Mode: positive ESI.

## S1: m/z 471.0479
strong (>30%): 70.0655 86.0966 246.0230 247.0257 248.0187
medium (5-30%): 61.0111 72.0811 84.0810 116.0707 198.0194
Small ions: 116.0707 C5H10NO2+, 86.0966 C5H12N+, 84.0810 C5H10N+, 72.0811 C4H10N+, 70.0655 C4H8N+. Retention 109 s.

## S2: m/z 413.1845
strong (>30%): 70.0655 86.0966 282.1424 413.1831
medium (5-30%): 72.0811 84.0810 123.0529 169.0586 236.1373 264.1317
Ranked ion formulas (unconfirmed): C19H30N2O6P+ (score 0.21, explains 96%). Small ions: 86.0966 C5H12N+, 84.0810 C5H10N+, 72.0811 C4H10N+, 70.0655 C4H8N+. Retention 110 s.

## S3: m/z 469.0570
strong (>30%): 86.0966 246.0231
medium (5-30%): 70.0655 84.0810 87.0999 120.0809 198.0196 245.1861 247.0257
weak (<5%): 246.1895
Small ions: 120.0809 C8H10N+, 86.0966 C5H12N+, 84.0810 C5H10N+, 70.0655 C4H8N+. Retention 110 s.

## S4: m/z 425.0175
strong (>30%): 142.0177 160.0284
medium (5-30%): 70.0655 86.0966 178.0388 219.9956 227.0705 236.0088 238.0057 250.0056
Small ions: 86.0966 C5H12N+, 70.0655 C4H8N+. Retention 109 s.

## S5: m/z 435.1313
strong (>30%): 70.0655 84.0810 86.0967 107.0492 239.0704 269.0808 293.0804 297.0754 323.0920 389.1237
Ranked ion formulas (unconfirmed): C22H19N4O6+ (score 0.13, explains 96%). Small ions: 86.0967 C5H12N+, 84.0810 C5H10N+, 70.0655 C4H8N+. Retention 106 s.

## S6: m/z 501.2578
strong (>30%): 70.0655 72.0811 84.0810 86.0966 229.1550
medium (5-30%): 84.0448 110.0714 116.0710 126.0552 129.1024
Small ions: 116.0710 C5H10NO2+, 86.0966 C5H12N+, 84.0810 C5H10N+, 84.0448 C4H6NO+, 72.0811 C4H10N+, 70.0655 C4H8N+. Retention 104 s.

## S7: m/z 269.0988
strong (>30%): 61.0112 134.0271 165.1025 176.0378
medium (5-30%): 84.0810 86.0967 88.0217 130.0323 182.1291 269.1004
Not annotated. Retention 108 s.

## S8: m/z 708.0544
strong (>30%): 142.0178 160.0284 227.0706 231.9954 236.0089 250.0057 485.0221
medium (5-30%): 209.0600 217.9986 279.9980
No confident match or formula. Retention 110 s.

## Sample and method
Sample origin: Mus musculus
MS platform: QExactive
Material: feces
Time: 1 week
Strain: DBA/2J
Data set: Mouse Paroxetine administration
Keywords: fecal metabolome, paroxetine, mouse
